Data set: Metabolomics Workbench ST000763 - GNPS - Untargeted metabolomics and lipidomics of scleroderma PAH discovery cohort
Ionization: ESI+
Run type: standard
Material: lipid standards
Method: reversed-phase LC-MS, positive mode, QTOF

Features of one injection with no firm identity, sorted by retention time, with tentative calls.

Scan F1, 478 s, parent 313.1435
> 30 %: 91.055 [C7H7+], 149.023 [C8H5O3+], 313.144 [precursor]. ≤ 10 %: 205.075, 205.091.
Interpretation: [M+H]+ of C19H20O4; probably Benzyl butyl phthalate, CCCCOC(=O)c1ccccc1C(=O)OCc1ccccc1 or a near isomer. Likely class: Benzene and substituted derivatives. Estimated probability 0.81.
Candidates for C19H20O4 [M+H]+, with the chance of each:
  Benzyl butyl phthalate, CCCCOC(=O)c1ccccc1C(=O)OCc1ccccc1 (0.45)
  something else (0.55)

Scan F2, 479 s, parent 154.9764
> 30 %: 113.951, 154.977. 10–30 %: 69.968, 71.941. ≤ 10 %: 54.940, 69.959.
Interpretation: Reads as inorganic or metal-containing ion. Estimated probability 0.80.

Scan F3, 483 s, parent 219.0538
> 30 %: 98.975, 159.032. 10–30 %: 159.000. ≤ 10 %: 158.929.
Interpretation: Reads as metal adduct ion. Estimated probability 0.60.

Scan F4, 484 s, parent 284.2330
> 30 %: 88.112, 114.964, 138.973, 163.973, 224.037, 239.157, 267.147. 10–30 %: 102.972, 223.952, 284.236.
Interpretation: By mass alone: 88.112 C5H14N+.

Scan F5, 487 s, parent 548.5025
> 30 %: 149.059 [C9H9O2+], 419.351 [C27H47O3+], 475.415 [C31H55O3+], 548.504 [precursor]. 10–30 %: 107.050 [C7H7O+], 167.070 [C9H11O3+], 531.477 [C35H63O3+]. ≤ 10 %: 163.111 [C11H15O+], 205.122 [C13H17O2+], 219.176 [C15H23O+].
Interpretation: [M+NH4]+ of C35H62O3; probably Irganox 1076, CCCCCCCCCCCCCCCCCCOC(=O)CCc1cc(C(C)(C)C)c(O)c(C(C)(C)C)c1 or a near isomer. Likely class: Fatty Acyls. Estimated probability 0.87.
Candidates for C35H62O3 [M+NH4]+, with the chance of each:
  Irganox 1076, CCCCCCCCCCCCCCCCCCOC(=O)CCc1cc(C(C)(C)C)c(O)c(C(C)(C)C)c1 (0.39)
  octadecyl 3-(2,3-ditert-butyl-4-hydroxyphenyl)propanoate, CCCCCCCCCCCCCCCCCCOC(=O)CCc1ccc(O)c(C(C)(C)C)c1C(C)(C)C (0.03)
  something else (0.58)

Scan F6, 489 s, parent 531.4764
> 30 %: 419.349 [C27H47O3+], 475.413 [C31H55O3+]. 10–30 %: 449.357, 471.176. ≤ 10 %: 351.123.
Interpretation: [M+H]+ of C35H62O3; probably Irganox 1076, CCCCCCCCCCCCCCCCCCOC(=O)CCc1cc(C(C)(C)C)c(O)c(C(C)(C)C)c1 or a near isomer. Likely class: Fatty Acyls. A better scan would help confirm this. Estimated probability 0.71.
Candidates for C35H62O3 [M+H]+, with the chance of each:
  Irganox 1076, CCCCCCCCCCCCCCCCCCOC(=O)CCc1cc(C(C)(C)C)c(O)c(C(C)(C)C)c1 (0.71)
  something else (0.29)

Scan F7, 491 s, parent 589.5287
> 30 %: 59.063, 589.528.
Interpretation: Composition C37H69N2O3+; not identified further. Another ion of the same compound would help confirm this.

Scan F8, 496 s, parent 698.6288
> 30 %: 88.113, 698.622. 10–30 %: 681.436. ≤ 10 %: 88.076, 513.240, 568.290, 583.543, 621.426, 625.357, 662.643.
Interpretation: By mass alone: 88.113 C5H14N+, 88.076 C4H10NO+.

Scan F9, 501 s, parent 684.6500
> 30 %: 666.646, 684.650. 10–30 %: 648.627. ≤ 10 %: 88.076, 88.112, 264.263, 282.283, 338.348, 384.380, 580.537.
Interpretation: Composition C42H86NO5+; not identified further. A better scan would help confirm this.

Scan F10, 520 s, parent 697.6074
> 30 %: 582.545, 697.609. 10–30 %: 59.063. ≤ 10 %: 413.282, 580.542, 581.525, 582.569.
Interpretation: Reads as inorganic or metal-containing ion. Estimated probability 0.80.

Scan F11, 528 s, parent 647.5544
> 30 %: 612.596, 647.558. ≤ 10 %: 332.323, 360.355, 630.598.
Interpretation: Ion formula probably C39H76NaO5+.

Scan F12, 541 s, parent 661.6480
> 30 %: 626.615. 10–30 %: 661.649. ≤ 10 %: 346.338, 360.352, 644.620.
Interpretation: Ion formula probably C44H85O3+. Another ion of the same compound would help confirm this.

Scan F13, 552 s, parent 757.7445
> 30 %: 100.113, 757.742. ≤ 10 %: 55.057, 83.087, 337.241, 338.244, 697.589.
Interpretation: By mass alone: 100.113 C6H14N+, 83.087 C6H11+.

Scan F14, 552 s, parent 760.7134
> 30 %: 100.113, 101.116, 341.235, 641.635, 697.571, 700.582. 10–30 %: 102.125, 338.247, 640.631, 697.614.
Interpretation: By mass alone: 100.113 C6H14N+.

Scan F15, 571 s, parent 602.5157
> 30 %: 88.113 [C5H14N+], 602.512 [precursor]. ≤ 10 %: 88.076 [C4H10NO+], 525.218, 537.245, 537.260, 555.270.
Interpretation: Ion formula probably C38H68NO4+. A better scan would help confirm this. Estimated probability 0.63.
Candidates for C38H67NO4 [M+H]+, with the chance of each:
  CCCCCNC(=O)CCCCCCCCCCCCCOC1CC2(C)C(O)CCC2C2CCC3CC(=O)CCC3(C)C12 (0.12)
  something else (0.88)

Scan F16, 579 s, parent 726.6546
> 30 %: 565.519 [C36H69O4+], 726.660 [precursor]. 10–30 %: 439.382 [C27H51O4+]. ≤ 10 %: 411.352, 425.360 [C26H49O4+], 453.389, 453.403, 685.434, 685.446, 691.509.
Interpretation: Ion formula probably C44H88NO6+.

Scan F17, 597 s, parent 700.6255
> 30 %: 413.308, 580.536, 602.519 [C35H72NO4S+], 683.600 [C42H83O4S+], 700.624 [precursor]. 10–30 %: 143.016 [C6H7O2S+]. ≤ 10 %: 161.028, 431.321.
Interpretation: Composition C42H86NO4S+; not identified further. A better scan would help confirm this. Estimated probability 0.91.

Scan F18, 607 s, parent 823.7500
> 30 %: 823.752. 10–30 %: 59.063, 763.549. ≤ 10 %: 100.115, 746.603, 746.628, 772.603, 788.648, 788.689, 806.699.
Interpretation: Composition C50H99N2O6+; not identified further. Another ion of the same compound would help confirm this.

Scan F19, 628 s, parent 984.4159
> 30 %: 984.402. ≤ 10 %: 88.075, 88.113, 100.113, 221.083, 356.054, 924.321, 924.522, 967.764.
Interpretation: By mass alone: 100.113 C6H14N+, 88.113 C5H14N+, 88.075 C4H10NO+.

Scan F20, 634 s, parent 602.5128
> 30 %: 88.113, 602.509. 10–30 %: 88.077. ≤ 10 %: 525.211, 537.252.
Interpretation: By mass alone: 88.113 C5H14N+, 88.077 C4H10NO+. Candidate ion formulas, none certain: C38H68NO4+ (66% of fragment height).

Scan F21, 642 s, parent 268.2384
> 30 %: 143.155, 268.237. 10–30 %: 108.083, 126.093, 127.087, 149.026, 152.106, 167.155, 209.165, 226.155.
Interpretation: Neutral losses: C3H9N to 209.165. By mass alone: 167.155 C10H19N2+, 143.155 C8H19N2+. Candidate ion formulas, none certain: C15H30N3O+ (36% of fragment height).

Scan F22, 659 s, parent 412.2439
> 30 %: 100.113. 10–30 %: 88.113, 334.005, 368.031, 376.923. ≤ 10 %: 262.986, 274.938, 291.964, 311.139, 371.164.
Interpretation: By mass alone: 100.113 C6H14N+, 88.113 C5H14N+.

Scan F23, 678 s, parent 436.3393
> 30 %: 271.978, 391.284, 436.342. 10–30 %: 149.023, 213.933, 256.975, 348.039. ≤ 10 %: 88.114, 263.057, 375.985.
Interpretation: Composition C26H46NO4+; not identified further. A better scan would help confirm this.

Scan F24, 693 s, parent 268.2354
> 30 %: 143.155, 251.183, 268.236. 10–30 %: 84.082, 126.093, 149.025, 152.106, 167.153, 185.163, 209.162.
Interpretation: Neutral losses: C3H9N to 209.162. By mass alone: 143.155 C8H19N2+.

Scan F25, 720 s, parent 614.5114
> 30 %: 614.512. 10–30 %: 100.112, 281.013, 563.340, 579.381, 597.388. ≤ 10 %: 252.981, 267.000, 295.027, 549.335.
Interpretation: By mass alone: 100.112 C6H14N+.

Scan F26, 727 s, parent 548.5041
> 30 %: 149.059 [C9H9O2+], 419.354 [C27H47O3+], 475.416 [C31H55O3+], 548.504 [precursor]. 10–30 %: 107.050 [C7H7O+], 167.071 [C9H11O3+], 489.255. ≤ 10 %: 88.113, 163.111 [C11H15O+], 531.495.
Interpretation: [M+NH4]+ of C35H62O3; probably Irganox 1076, CCCCCCCCCCCCCCCCCCOC(=O)CCc1cc(C(C)(C)C)c(O)c(C(C)(C)C)c1 or a near isomer. Likely class: Fatty Acyls. Estimated probability 0.87.
Candidates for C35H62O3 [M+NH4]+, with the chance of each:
  Irganox 1076, CCCCCCCCCCCCCCCCCCOC(=O)CCc1cc(C(C)(C)C)c(O)c(C(C)(C)C)c1 (0.45)
  octadecyl 3-(2,3-ditert-butyl-4-hydroxyphenyl)propanoate, CCCCCCCCCCCCCCCCCCOC(=O)CCc1ccc(O)c(C(C)(C)C)c1C(C)(C)C (0.03)
  something else (0.52)

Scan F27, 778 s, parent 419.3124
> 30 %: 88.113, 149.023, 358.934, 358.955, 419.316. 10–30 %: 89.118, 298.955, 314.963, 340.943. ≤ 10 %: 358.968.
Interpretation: Ion formula probably C26H43O4+. A better scan would help confirm this.

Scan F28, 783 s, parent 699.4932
> 30 %: 699.492 [precursor]. 10–30 %: 579.533 [C35H72NaO4+], 601.520 [C37H70NaO4+].
Interpretation: C37H73NaO8P+; most likely C37H73O8P as [M+Na]+. No structure assigned. Likely class: Glycerophospholipids. Estimated probability 0.99.

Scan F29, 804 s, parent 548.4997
> 30 %: 149.060 [C9H9O2+], 419.353 [C27H47O3+], 475.415 [C31H55O3+], 548.505 [precursor]. 10–30 %: 107.050 [C7H7O+], 163.111 [C11H15O+], 167.071 [C9H11O3+], 489.250, 531.479 [C35H63O3+]. ≤ 10 %: 317.107.
Interpretation: [M+NH4]+ of C35H62O3; probably Irganox 1076, CCCCCCCCCCCCCCCCCCOC(=O)CCc1cc(C(C)(C)C)c(O)c(C(C)(C)C)c1 or a near isomer. Estimated probability 0.87.
Candidates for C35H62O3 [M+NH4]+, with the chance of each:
  Irganox 1076, CCCCCCCCCCCCCCCCCCOC(=O)CCc1cc(C(C)(C)C)c(O)c(C(C)(C)C)c1 (0.45)
  octadecyl 3-(2,3-ditert-butyl-4-hydroxyphenyl)propanoate, CCCCCCCCCCCCCCCCCCOC(=O)CCc1ccc(O)c(C(C)(C)C)c1C(C)(C)C (0.03)
  something else (0.52)

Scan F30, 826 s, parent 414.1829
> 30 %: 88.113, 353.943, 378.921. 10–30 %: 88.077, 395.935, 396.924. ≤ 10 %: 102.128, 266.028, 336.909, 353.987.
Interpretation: By mass alone: 102.128 C6H16N+, 88.113 C5H14N+.

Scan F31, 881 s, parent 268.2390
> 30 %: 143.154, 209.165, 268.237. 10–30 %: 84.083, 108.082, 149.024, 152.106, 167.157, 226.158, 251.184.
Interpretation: Neutral losses: C3H9N to 209.165. By mass alone: 143.154 C8H19N2+.

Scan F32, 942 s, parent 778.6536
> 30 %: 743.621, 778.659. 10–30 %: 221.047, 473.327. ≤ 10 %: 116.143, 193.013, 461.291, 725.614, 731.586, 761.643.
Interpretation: Neutral losses: H2O + NH3 to 743.621. By mass alone: 116.143 C7H18N+.

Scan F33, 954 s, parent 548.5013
> 30 %: 149.059 [C9H9O2+], 419.353 [C27H47O3+], 475.416 [C31H55O3+], 548.506 [precursor]. 10–30 %: 107.050 [C7H7O+], 167.070 [C9H11O3+], 531.476 [C35H63O3+]. ≤ 10 %: 163.113 [C11H15O+], 205.123, 489.251.
Interpretation: [M+NH4]+ of C35H62O3; probably Irganox 1076, CCCCCCCCCCCCCCCCCCOC(=O)CCc1cc(C(C)(C)C)c(O)c(C(C)(C)C)c1 or a near isomer. Likely class: Fatty Acyls. Estimated probability 0.87.
Candidates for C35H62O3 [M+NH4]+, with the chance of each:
  Irganox 1076, CCCCCCCCCCCCCCCCCCOC(=O)CCc1cc(C(C)(C)C)c(O)c(C(C)(C)C)c1 (0.45)
  octadecyl 3-(2,3-ditert-butyl-4-hydroxyphenyl)propanoate, CCCCCCCCCCCCCCCCCCOC(=O)CCc1ccc(O)c(C(C)(C)C)c1C(C)(C)C (0.03)
  something else (0.52)

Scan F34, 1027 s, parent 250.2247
> 30 %: 208.180 [C12H22N3+], 250.228 [precursor]. 10–30 %: 124.087 [C6H10N3+], 148.944, 166.134 [C9H16N3+]. ≤ 10 %: 84.082 [C5H10N+], 89.908, 172.983, 189.965, 189.997.
Interpretation: Ion formula probably C15H28N3+. Estimated probability 0.73.
